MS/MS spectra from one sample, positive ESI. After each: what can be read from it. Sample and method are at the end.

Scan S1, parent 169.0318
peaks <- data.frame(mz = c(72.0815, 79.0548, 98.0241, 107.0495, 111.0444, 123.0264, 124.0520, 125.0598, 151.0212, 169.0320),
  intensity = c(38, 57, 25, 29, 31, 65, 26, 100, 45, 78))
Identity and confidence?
By mass alone: 111.0444 C6H7O2+, 107.0495 C7H7O+, 79.0548 C6H7+. No formula scored well. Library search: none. Retention 0.9 min.

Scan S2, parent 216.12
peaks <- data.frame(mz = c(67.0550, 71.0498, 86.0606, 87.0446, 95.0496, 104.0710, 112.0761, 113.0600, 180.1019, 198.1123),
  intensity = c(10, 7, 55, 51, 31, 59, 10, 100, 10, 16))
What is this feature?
By mass alone: 104.0710 C4H10NO2+. No formula scored well. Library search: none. Retention 0.9 min.

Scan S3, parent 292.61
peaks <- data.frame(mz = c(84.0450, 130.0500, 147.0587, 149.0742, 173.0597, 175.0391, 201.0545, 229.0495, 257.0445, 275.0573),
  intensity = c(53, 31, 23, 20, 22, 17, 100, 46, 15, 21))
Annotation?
By mass alone: 84.0450 C4H6NO+. No formula scored well. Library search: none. Retention 0.9 min.

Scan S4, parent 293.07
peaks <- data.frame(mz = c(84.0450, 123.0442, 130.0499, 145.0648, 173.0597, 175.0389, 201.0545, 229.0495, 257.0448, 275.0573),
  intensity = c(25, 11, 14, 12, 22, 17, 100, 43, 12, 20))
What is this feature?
Likely metal adduct ion. (p = 0.58). Retention 0.9 min.

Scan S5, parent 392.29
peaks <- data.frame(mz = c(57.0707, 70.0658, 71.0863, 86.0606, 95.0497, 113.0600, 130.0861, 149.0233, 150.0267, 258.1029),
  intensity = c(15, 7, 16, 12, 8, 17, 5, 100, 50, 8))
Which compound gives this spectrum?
By mass alone: 113.0600 C6H9O2+, 95.0497 C6H7O+, 86.0606 C4H8NO+, 71.0863 C5H11+, 70.0658 C4H8N+. No formula scored well. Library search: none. Retention 0.9 min.

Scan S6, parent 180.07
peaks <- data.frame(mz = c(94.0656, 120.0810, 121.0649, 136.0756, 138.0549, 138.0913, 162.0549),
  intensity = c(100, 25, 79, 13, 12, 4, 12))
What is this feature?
By mass alone: 120.0810 C8H10N+. No formula scored well. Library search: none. Retention 1.0 min.

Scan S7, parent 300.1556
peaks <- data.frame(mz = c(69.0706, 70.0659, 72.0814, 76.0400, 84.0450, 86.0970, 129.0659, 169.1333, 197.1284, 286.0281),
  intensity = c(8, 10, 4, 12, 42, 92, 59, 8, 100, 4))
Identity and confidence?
By mass alone: 129.0659 C5H9N2O2+, 86.0970 C5H12N+, 84.0450 C4H6NO+, 76.0400 C2H6NO2+. No formula scored well. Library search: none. Retention 1.0 min.

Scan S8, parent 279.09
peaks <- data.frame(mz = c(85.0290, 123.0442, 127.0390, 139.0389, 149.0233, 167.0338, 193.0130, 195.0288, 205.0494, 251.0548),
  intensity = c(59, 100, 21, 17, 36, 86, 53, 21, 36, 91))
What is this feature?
By mass alone: 127.0390 C6H7O3+, 123.0442 C7H7O2+, 85.0290 C4H5O2+. No formula scored well. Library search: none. Retention 1.0 min.

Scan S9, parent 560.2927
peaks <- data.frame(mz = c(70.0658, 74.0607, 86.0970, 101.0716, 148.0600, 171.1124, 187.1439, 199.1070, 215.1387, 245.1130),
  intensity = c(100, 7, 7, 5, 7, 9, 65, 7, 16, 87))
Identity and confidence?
By mass alone: 86.0970 C5H12N+, 74.0607 C3H8NO+, 70.0658 C4H8N+. No formula scored well. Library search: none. Retention 1.0 min.

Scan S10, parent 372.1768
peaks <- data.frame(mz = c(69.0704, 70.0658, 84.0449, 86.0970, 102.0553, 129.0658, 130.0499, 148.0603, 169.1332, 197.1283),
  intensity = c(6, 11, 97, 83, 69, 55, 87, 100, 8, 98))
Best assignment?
By mass alone: 130.0499 C5H8NO3+, 102.0553 C4H8NO2+, 86.0970 C5H12N+, 84.0449 C4H6NO+, 70.0658 C4H8N+, 69.0704 C5H9+. No formula scored well. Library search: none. Retention 1.0 min.

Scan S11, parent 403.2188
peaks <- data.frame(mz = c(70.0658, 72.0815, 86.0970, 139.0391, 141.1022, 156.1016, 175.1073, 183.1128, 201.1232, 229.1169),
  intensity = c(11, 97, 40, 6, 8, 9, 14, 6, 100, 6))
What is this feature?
By mass alone: 139.0391 C7H7O3+, 86.0970 C5H12N+, 72.0815 C4H10N+, 70.0658 C4H8N+. No formula scored well. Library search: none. Retention 1.0 min.

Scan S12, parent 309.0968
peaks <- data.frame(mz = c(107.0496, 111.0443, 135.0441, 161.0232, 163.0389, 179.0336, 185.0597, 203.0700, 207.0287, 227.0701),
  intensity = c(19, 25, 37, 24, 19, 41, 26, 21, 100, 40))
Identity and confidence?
By mass alone: 111.0443 C6H7O2+, 107.0496 C7H7O+. No formula scored well. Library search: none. Retention 1.0 min.

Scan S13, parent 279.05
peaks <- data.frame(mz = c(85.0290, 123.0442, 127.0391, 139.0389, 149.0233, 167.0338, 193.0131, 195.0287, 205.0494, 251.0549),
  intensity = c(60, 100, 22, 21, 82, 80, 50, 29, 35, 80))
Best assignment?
By mass alone: 127.0391 C6H7O3+, 123.0442 C7H7O2+, 85.0290 C4H5O2+. No formula scored well. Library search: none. Retention 1.0 min.

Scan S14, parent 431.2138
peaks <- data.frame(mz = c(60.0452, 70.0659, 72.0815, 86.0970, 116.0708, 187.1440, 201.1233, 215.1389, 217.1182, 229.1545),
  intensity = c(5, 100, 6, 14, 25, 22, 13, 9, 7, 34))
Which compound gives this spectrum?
By mass alone: 116.0708 C5H10NO2+, 86.0970 C5H12N+, 72.0815 C4H10N+, 70.0659 C4H8N+. No formula scored well. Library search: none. Retention 1.0 min.

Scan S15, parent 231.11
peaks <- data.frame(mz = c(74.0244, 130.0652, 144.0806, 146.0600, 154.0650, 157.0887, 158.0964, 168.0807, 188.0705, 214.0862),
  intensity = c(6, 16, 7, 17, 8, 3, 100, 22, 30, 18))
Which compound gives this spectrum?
By mass alone: 74.0244 C2H4NO2+. No formula scored well. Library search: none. Retention 1.0 min.

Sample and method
Source: Penicillium sp.
Instrument: Q-Exactive Plus
Preparation in this study: Q-Exactive Plus, data-dependent MS2, positive mode.
Medium: potato dextrose broth, SPE-depleted
Method: Q-Exactive Plus, ddMS2, positive mode
Study: Penicillium sp SPE DepletedMedia
